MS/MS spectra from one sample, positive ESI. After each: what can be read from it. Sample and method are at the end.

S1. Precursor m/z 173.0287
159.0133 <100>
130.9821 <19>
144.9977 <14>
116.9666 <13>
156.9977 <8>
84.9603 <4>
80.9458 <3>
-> Probably not a sample metabolite as such: magnesium adduct ion, MgC4H6N4ONa+.

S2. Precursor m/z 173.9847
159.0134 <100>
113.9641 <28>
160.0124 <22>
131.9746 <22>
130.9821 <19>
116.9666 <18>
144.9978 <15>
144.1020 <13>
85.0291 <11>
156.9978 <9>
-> Likely inorganic or metal-containing ion.

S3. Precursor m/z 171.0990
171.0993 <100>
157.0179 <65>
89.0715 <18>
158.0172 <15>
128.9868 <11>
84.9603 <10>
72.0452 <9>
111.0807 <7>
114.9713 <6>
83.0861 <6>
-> Unknown.

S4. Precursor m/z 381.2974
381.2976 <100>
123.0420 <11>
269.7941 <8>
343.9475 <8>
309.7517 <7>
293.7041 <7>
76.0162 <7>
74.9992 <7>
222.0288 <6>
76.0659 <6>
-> A weak lead: MG 18:0, C21H42O4, [M+Na]+.

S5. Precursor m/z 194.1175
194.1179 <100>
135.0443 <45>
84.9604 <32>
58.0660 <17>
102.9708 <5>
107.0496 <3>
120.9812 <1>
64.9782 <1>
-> [M]+ of C11H16NO2; best candidate, uncertain: (4-carboxyphenyl)methyl-trimethylazanium, C[N+](C)(C)Cc1ccc(C(=O)O)cc1.
Fragment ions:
- m/z 58.0660 C3H8N+
- m/z 107.0496 C7H7O+ (C4H9NO lost)
- m/z 135.0443 C8H7O2+ (C3H9N lost)
- m/z 194.1179 precursor
Candidates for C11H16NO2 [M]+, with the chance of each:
- 0.53 (4-carboxyphenyl)methyl-trimethylazanium, C[N+](C)(C)Cc1ccc(C(=O)O)cc1
- 0.05 (3-carboxyphenyl)methyl-trimethylazanium, C[N+](C)(C)Cc1cccc(C(=O)O)c1
- 0.42 not listed

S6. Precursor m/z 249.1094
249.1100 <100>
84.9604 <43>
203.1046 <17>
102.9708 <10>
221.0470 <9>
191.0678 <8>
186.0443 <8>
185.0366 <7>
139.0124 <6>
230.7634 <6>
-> Tentative composition C12H18NaO4+. The call may need more than this one scan.

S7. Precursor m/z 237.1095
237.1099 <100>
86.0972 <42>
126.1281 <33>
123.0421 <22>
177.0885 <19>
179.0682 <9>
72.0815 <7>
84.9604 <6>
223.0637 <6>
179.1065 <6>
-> Losses from the precursor: C2H4O2 to 177.0885.

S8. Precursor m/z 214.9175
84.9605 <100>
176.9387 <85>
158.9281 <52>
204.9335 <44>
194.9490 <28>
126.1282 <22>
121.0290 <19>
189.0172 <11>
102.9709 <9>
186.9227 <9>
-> Likely inorganic or metal-containing ion.

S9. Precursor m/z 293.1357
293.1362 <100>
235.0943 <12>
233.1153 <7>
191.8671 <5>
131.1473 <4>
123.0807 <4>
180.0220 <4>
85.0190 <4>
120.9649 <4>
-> Tentative composition C14H22NaO5+.
Fragment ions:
- m/z 123.0807 C8H11O+
- m/z 233.1153 C12H18NaO3+ (C2H4O2 lost)
- m/z 235.0943 C11H16NaO4+ (C3H6O lost)
- m/z 293.1362 precursor

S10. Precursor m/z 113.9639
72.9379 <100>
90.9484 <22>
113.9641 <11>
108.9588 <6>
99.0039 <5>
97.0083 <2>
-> Probably not a sample metabolite as such: iron adduct ion, FeC2H4NO+.

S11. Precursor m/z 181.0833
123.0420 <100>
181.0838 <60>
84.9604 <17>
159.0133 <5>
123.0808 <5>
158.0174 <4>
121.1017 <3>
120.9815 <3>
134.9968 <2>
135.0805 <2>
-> Tentative composition C8H14NaO3+.
Fragment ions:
- m/z 123.0420 C5H8NaO2+ (C3H6O lost)
- m/z 123.0808 C8H11O+ (H3NaO2 lost)
- m/z 181.0838 precursor
Candidates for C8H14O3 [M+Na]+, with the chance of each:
- 0.27 1-hydroxypropyl 2-methylbut-2-enoate, CC=C(C)C(=O)OC(O)CC
- 0.09 4-hydroxy-4-methylheptane-2,6-dione, CC(=O)CC(C)(O)CC(C)=O
- 0.07 1-hydroxypropyl 3-methylbut-2-enoate, CCC(O)OC(=O)C=C(C)C
- 0.06 6-hydroxy-6-methylheptane-2,4-dione, CC(=O)CC(=O)CC(C)(C)O
- 0.51 not listed

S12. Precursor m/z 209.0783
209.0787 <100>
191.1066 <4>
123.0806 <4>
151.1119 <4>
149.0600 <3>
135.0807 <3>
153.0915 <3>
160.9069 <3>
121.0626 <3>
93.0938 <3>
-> Ion formula C9H14NaO4+; adduct and structure open. Another ion of the same compound would help confirm this.

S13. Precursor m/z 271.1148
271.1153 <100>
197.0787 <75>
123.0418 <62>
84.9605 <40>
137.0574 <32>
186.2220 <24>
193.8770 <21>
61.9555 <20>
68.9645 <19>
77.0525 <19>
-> Tentative composition C11H20NaO6+. The call may need more than this one scan.
Fragment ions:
- m/z 123.0418 C5H8NaO2+
- m/z 137.0574 C6H10NaO2+
- m/z 197.0787 C8H14NaO4+ (C3H6O2 lost)
- m/z 271.1153 precursor

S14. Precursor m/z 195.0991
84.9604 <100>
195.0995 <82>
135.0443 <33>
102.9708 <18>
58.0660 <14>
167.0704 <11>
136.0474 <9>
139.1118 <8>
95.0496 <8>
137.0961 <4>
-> Small ions: 139.1118 C9H15O+.

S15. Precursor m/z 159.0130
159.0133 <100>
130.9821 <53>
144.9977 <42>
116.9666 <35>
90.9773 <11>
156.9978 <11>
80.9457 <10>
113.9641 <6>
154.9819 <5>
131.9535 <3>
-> Likely inorganic or metal-containing ion.

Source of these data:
Instrument: Q Exactive
Study design: A plate of chemical standards run on a Q Exactive to build reference MS/MS spectra for the GNPS library using the MSMS-Chooser workflow. Each well holds a different standard, so there is no experimental comparison.
Preparation in this study: Chemical standards in a 96-well plate, analysed by LC-MS/MS on a Q Exactive, positive mode (p).
Method: Q Exactive, positive mode, LC-MS/MS
Run type: standard
Study: MSMS-Chooser - GNPS00006
Repository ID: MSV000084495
